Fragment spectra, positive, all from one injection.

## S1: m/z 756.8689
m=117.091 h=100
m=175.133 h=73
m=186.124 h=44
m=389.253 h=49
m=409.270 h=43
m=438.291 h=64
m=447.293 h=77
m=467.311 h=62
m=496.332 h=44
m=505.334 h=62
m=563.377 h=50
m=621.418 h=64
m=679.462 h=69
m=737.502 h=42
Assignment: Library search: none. No formula scored well. Elutes at 654 s.

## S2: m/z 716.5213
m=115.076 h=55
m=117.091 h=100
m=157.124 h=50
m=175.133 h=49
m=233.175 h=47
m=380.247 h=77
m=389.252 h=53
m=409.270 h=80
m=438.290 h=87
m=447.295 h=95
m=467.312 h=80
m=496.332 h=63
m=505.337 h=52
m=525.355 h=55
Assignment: A weak lead: PE 34:2, C39H74NO8P, [M+H]+. This scan alone may not settle the call. Elutes at 574 s.

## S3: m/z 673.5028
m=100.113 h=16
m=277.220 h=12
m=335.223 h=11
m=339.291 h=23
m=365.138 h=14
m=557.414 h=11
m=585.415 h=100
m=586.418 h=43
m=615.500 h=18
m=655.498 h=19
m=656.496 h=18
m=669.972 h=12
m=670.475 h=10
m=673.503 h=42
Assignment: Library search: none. No formula scored well. Neutral losses: H2O to 655.498. By mass alone: 100.113 C6H14N+. Elutes at 613 s.

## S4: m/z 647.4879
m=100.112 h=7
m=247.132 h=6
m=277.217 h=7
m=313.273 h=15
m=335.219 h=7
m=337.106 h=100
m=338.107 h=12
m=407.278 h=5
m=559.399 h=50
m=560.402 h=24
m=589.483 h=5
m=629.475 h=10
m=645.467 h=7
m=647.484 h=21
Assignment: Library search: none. No formula scored well. Neutral losses: H2O to 629.475. By mass alone: 100.112 C6H14N+. Elutes at 609 s.

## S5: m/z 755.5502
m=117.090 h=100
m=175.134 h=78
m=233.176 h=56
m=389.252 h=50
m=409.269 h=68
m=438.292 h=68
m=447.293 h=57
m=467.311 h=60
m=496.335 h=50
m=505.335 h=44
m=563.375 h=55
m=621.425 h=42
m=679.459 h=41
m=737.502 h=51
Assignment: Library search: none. No formula scored well. Elutes at 656 s.

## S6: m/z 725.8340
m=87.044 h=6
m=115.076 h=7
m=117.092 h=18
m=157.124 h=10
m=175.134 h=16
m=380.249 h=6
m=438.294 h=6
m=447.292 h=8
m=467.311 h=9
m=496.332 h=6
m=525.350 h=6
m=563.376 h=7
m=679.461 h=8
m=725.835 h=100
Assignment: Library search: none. No formula scored well. By mass alone: 87.044 C4H7O2+. Elutes at 600 s.

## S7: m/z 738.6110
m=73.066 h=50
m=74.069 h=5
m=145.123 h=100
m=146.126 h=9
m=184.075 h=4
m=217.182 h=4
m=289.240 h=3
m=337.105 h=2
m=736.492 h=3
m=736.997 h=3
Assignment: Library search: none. Ranked ion formulas (unconfirmed): C40H84NO10+ 0.26. Elutes at 554 s.

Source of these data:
Organism: Homo sapiens
Acquired on: maXis
Preparation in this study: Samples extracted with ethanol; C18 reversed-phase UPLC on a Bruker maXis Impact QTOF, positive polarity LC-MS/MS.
Method: C18 RP-UPLC maXis Impact positive mode
Material: oral cavity swab
Clinical group: healthy late preterm infant
